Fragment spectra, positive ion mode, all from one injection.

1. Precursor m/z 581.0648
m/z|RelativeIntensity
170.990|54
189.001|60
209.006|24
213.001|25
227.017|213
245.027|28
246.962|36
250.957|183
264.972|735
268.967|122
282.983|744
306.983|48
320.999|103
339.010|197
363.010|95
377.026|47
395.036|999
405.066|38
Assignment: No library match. Ranked ion formulas (unconfirmed): C22H21N4O11S2+ 0.08. tR 5.7 min.

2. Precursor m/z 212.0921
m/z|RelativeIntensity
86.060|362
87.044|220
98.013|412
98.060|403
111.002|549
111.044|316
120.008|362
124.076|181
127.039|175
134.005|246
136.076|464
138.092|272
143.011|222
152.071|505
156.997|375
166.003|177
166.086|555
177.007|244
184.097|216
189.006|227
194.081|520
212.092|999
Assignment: Likely formula C10H13NO4 ([M+H]+, ion C10H14NO4+). Confidence 0.75. tR 7.2 min.
Assigned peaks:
- 86.060 C4H8NO+
- 87.044 C4H7O2+
- 98.060 C5H8NO+
- 111.044 C6H7O2+
- 124.076 C7H10NO+
- 127.039 C6H7O3+
- 136.076 C8H10NO+
- 138.092 C8H12NO+
- 152.071 C8H10NO2+
- 166.086 C9H12NO2+
- 184.097 C9H14NO3+
- 194.081 C10H12NO3+
- 212.092 C10H14NO4+ (precursor)

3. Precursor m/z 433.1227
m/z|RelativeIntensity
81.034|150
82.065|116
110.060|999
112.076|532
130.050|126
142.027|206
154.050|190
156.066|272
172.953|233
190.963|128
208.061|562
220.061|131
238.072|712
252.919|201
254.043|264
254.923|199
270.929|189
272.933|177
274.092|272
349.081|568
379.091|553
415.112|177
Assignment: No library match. Ranked ion formulas (unconfirmed): C13H26N2O12P+ 0.66; C20H21N2O9+ 0.16. Under C13H26N2O12P+: peaks explained: 415.112 C13H24N2O11P+, 379.091 C13H20N2O9P+, 349.081 C12H18N2O8P+, 274.092 C11H16NO7+, 254.043 C7H13NO7P+, 238.072 C11H12NO5+, 220.061 C11H10NO4+, 208.061 C10H10NO4+, 156.066 C7H10NO3+, 154.050 C7H8NO3+, 142.027 C2H9NO4P+, 130.050 C5H8NO3+, 112.076 C6H10NO+, 110.060 C6H8NO+, 82.065 C5H8N+, 81.034 C5H5O+. Precursor loses H2O to 415.112, 3 H2O to 379.091. tR 3.8 min.

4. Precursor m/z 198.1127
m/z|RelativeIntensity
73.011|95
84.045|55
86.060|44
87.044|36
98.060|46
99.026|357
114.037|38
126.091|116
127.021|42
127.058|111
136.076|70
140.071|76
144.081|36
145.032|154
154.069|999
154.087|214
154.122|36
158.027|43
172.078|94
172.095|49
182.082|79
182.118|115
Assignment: Tentative composition C10H16NO3+. Some main peaks are unassigned, so the spectrum may be mixed. tR 6.1 min.

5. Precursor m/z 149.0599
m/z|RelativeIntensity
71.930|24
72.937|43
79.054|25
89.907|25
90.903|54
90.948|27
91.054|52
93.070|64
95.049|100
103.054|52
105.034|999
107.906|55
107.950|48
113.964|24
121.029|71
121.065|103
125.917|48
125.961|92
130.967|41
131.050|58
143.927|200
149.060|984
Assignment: Likely formula C9H8O2 ([M+H]+, ion C9H9O2+). Confidence 0.90. tR 6.1 min.
Assigned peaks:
- 91.054 C7H7+
- 93.070 C7H9+
- 95.049 C6H7O+
- 103.054 C8H7+
- 105.034 C7H5O+
- 121.029 C7H5O2+
- 121.065 C8H9O+
- 131.050 C9H7O+
- 149.060 C9H9O2+ (precursor)
Candidates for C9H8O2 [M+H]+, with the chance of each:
- 0.06 Sistopyrone, C=C=CCc1ccoc(=O)c1
- 0.05 Vinyl benzoate, C=COC(=O)c1ccccc1
- 0.89 not listed

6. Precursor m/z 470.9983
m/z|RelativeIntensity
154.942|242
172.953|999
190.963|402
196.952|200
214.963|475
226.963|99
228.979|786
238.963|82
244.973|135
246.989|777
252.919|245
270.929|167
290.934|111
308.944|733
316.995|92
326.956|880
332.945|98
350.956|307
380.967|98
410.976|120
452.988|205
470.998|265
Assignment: Likely inorganic or metal-containing ion. Confidence 0.80. tR 4.6 min.

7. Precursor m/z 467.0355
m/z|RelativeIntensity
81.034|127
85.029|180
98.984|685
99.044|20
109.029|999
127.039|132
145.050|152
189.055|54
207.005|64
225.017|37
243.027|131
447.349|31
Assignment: Tentative composition C12H21O15P2+. Another ion of the same compound would help confirm this. Confidence 0.88. tR 4.4 min.
Assigned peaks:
- 81.034 C5H5O+
- 85.029 C4H5O2+
- 98.984 H4O4P+
- 109.029 C6H5O2+
- 127.039 C6H7O3+
- 145.050 C6H9O4+
- 189.055 C11H9O3+
- 207.005 C6H8O6P+
- 243.027 C6H12O8P+

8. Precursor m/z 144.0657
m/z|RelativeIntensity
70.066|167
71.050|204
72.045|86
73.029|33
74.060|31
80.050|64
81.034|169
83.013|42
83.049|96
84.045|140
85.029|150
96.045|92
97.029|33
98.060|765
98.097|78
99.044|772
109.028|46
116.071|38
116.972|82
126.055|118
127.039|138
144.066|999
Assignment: Composition C6H10NO3+; not identified further. This scan alone may not settle the call. Confidence 0.97. tR 4.5 min.
Assigned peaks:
- 70.066 C4H8N+
- 71.050 C4H7O+
- 72.045 C3H6NO+
- 73.029 C3H5O2+
- 74.060 C3H8NO+
- 80.050 C5H6N+
- 81.034 C5H5O+
- 83.013 C4H3O2+
- 83.049 C5H7O+
- 84.045 C4H6NO+
- 85.029 C4H5O2+
- 96.045 C5H6NO+
- 97.029 C5H5O2+
- 98.060 C5H8NO+
- 99.044 C5H7O2+
- 109.028 C6H5O2+
- 116.071 C5H10NO2+
- 126.055 C6H8NO2+
- 127.039 C6H7O3+
- 144.066 C6H10NO3+ (precursor)

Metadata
Source: Solanum lycopersicum
Instrument: Q Exactive
Preparation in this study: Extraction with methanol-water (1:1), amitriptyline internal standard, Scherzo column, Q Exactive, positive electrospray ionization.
Sample metadata: method: Scherzo column, positive ESI, Q Exactive; material: Mesocarp; extract: methanol-water (1:1)
Project: Tomato Endophyte Positive Mode
